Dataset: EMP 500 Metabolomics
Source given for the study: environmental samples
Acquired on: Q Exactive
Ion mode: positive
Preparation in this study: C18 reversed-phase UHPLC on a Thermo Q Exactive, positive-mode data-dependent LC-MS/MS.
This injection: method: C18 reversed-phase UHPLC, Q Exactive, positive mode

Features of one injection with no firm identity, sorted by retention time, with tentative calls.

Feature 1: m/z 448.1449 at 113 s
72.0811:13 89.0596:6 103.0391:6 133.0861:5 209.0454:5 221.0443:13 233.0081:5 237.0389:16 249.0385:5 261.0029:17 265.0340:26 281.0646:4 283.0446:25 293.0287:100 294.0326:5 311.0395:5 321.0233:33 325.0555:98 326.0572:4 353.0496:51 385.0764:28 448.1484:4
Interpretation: Small ions: 103.0391 C4H7O3+, 89.0596 C4H9O2+, 72.0811 C4H10N+. No confident formula. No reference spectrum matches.

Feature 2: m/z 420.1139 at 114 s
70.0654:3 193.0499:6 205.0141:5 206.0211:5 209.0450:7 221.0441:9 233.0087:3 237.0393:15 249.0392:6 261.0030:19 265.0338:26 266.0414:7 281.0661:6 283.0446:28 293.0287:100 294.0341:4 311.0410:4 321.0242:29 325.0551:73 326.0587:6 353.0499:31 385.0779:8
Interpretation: No confident formula. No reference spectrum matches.

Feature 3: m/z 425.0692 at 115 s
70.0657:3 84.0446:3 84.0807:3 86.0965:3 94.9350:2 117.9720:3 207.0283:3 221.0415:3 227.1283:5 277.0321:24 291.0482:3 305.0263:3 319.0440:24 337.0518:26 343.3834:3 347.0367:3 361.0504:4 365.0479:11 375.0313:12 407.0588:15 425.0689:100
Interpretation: Precursor loses H2O to 407.0588, C2H4O2 to 365.0479. Small ions: 86.0965 C5H12N+, 84.0807 C5H10N+, 84.0446 C4H6NO+, 70.0657 C4H8N+. No confident formula. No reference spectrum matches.

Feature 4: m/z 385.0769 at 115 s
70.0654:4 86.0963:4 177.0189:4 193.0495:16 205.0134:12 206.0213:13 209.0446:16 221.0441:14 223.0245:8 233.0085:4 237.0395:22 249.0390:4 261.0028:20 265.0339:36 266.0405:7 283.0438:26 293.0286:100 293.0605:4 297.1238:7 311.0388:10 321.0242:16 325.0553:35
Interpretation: Precursor loses C2H4O2 to 325.0553, C6H8O6 to 209.0446, C6H12O6 to 205.0134. Ion formula probably C16H17O11+. (p = 0.59)

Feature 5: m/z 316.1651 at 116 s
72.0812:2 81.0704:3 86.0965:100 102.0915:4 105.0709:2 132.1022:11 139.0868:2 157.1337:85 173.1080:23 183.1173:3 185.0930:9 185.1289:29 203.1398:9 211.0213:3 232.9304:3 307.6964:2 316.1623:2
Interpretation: Likely formula C17H21N3O3 ([M+H]+, ion C17H22N3O3+). Class: Carboxylic acids and derivatives. A better scan would help confirm this. (p = 0.93).
Chance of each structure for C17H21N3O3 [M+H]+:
  CNC(Cc1c[nH]c2ccccc12)C(=O)N1CCCC1C(=O)O (in silico) 16%
  none of these 84%

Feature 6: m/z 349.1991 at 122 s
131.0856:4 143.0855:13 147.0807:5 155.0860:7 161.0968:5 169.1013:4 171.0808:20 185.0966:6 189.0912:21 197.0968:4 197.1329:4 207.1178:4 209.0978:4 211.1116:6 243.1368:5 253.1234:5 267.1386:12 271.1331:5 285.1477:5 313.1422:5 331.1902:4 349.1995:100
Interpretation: Precursor loses H2O to 331.1902. Small ions: 169.1013 C13H13+, 155.0860 C12H11+, 143.0855 C11H11+, 131.0856 C10H11+. No confident formula. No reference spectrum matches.

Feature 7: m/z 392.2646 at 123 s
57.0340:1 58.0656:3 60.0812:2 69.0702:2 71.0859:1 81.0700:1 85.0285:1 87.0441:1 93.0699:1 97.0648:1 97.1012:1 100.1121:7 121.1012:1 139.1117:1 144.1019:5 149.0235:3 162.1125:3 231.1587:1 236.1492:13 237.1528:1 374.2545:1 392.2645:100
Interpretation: Peaks explained: 236.1492 C10H22NO5+, 100.1121 C6H14N+. Ion formula probably C19H38NO7+. (p = 0.51)

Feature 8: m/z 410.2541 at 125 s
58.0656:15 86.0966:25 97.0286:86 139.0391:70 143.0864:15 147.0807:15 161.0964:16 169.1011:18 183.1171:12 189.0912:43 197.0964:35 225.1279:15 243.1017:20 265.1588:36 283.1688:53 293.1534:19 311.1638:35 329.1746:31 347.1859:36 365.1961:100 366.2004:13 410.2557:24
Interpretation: Precursor loses C2H7N to 365.1961. Ion formula probably C22H36NO6+. A better scan would help confirm this. (p = 0.70)

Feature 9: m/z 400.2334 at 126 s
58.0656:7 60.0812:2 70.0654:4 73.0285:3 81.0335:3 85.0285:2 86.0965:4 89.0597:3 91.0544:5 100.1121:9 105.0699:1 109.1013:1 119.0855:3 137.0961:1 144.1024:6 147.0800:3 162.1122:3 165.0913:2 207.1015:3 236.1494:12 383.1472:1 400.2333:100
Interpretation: Assigned ions: 236.1494 C10H22NO5+, 100.1121 C6H14N+. Ion formula probably C20H34NO7+. (p = 0.51)

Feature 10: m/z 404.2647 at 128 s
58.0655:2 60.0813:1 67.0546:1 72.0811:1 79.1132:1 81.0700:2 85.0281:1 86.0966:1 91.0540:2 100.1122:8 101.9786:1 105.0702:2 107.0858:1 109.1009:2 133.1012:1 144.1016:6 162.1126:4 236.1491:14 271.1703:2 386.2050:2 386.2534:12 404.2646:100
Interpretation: Precursor loses H2O to 386.2534. Tentative formulas, best first: C20H38NO7+ (score 0.77, explains 93%). If right, neutral C20H37NO7, [M+H]+. Assuming C20H38NO7+: main product ions: 386.2534 C20H36NO6+, 236.1491 C10H22NO5+, 100.1122 C6H14N+. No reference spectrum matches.

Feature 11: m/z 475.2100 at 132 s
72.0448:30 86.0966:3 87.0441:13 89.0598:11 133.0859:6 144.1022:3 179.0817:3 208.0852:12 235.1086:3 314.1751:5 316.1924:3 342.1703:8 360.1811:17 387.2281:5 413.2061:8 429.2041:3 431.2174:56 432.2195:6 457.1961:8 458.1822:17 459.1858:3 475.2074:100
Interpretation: Small ions: 144.1022 C7H14NO2+, 89.0598 C4H9O2+, 87.0441 C4H7O2+, 86.0966 C5H12N+, 72.0448 C3H6NO+. Commonly read as 89.0598 (polyethylene glycol unit), though other structures fit. No confident formula. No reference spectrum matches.

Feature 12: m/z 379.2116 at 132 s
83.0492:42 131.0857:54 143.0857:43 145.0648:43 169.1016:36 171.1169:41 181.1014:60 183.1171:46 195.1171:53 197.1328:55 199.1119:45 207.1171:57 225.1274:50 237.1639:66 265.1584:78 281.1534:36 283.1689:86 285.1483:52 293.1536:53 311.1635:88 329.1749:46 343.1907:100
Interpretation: Precursor loses 2 H2O to 343.1907. Fragments: 343.1907 C21H27O4+, 311.1635 C20H23O3+, 283.1689 C19H23O2+. Likely formula C21H30O6 ([M+H]+, ion C21H31O6+). (p = 0.84)

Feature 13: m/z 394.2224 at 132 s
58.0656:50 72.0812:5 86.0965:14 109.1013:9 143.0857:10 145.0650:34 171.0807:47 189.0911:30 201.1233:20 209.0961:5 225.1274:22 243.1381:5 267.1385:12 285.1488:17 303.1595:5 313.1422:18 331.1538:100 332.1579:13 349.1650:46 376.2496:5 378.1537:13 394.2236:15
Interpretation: Precursor loses C2H7N to 349.1650. Fragments: 331.1538 C19H23O5+, 171.0807 C12H11O+. Ion formula probably C21H32NO6+. (p = 0.87)

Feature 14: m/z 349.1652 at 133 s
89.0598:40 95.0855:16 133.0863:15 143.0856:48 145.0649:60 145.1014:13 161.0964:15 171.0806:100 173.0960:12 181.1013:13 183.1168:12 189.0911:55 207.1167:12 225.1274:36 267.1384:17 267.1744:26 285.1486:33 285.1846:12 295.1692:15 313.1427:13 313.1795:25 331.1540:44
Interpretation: Precursor loses H2O to 331.1540, CH2O2 + H2O to 285.1486. Fragment formulas: 331.1540 C19H23O5+, 189.0911 C12H13O2+, 171.0806 C12H11O+, 145.0649 C10H9O+, 143.0856 C11H11+, 89.0598 C4H9O2+. Likely formula C19H24O6 ([M+H]+, ion C19H25O6+). (p = 0.85)

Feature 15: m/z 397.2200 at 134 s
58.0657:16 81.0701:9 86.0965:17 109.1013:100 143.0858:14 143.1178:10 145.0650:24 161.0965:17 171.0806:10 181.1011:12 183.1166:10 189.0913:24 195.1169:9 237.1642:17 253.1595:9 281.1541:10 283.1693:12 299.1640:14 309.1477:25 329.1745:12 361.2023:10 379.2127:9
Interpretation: Small ions: 143.0858 C11H11+, 109.1013 C8H13+, 86.0965 C5H12N+, 81.0701 C6H9+, 58.0657 C3H8N+. Commonly read as 86.0965 (leucine or isoleucine immonium), though other structures fit. No confident formula. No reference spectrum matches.

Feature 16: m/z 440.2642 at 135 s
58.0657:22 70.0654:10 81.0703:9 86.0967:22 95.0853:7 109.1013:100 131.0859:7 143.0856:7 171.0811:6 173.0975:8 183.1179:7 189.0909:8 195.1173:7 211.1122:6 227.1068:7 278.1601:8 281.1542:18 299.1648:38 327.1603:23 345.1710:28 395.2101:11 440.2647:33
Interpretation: Small ions: 143.0856 C11H11+, 131.0859 C10H11+, 109.1013 C8H13+, 95.0853 C7H11+, 86.0967 C5H12N+, 81.0703 C6H9+, 70.0654 C4H8N+, 58.0657 C3H8N+. Commonly read as 86.0967 (leucine or isoleucine immonium), though other structures fit. No confident formula. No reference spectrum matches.

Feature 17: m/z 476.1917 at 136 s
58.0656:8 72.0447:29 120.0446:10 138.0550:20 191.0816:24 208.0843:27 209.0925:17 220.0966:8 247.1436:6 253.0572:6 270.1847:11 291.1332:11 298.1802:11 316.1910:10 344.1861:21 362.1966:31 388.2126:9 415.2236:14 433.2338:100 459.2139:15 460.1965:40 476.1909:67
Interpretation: Ion formula probably C24H30NO9+. A better scan would help confirm this.

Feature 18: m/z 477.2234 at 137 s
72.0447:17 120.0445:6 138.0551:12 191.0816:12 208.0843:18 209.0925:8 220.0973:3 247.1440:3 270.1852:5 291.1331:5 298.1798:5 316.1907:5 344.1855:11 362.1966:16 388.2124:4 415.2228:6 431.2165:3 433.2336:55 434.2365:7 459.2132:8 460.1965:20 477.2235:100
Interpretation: Probably not a sample metabolite as such: calcium adduct ion, CaC18H37N4O8+. (p = 0.56)

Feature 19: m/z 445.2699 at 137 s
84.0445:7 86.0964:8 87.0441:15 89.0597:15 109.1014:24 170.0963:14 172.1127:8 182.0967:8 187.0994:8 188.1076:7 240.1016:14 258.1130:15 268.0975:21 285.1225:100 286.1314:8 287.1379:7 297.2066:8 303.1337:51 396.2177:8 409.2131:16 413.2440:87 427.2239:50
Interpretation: Precursor loses CH4O to 413.2440. Small ions: 172.1127 C12H14N+, 170.0963 C12H12N+, 109.1014 C8H13+, 89.0597 C4H9O2+, 87.0441 C4H7O2+, 86.0964 C5H12N+, 84.0445 C4H6NO+. Tentative formulas, best first: C25H37N2O5+ (score 0.17, explains 82%). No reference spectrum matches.

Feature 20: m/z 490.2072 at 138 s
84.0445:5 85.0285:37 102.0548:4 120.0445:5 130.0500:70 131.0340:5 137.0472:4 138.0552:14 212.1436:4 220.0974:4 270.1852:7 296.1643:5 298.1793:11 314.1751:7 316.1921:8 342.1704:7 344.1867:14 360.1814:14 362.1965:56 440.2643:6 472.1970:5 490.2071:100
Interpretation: Precursor loses C6H8O6 to 314.1751. Tentative formulas, best first: C25H32NO9+ (score 0.84, explains 96%); C26H36NO4S2+ (score 0.08, explains 96%). Assuming C25H32NO9+: fragments: 362.1965 C20H28NO5+, 360.1814 C20H26NO5+, 344.1867 C20H26NO4+, 138.0552 C7H8NO2+, 130.0500 C5H8NO3+, 85.0285 C4H5O2+. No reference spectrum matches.

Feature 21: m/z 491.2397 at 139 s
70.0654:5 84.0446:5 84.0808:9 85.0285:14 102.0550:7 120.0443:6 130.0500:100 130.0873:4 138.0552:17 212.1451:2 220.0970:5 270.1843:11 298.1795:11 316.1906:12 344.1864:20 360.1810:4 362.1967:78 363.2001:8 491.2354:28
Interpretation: Precursor loses C5H7NO3 to 362.1967. Small ions: 138.0552 C7H8NO2+, 130.0500 C5H8NO3+, 102.0550 C4H8NO2+, 85.0285 C4H5O2+, 84.0808 C5H10N+, 70.0654 C4H8N+. Tentative formulas, best first: C25H35N2O8+ (score 0.27, explains 95%). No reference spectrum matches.

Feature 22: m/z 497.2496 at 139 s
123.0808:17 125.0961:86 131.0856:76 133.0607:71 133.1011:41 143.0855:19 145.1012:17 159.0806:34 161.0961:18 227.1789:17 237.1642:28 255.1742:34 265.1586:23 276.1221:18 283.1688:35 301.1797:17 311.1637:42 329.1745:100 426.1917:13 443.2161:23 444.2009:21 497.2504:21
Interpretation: Small ions: 145.1012 C11H13+, 143.0855 C11H11+, 133.1011 C10H13+, 131.0856 C10H11+, 123.0808 C8H11O+. Tentative formulas, best first: C24H37N2O9+ (score 0.21, explains 94%). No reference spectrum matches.
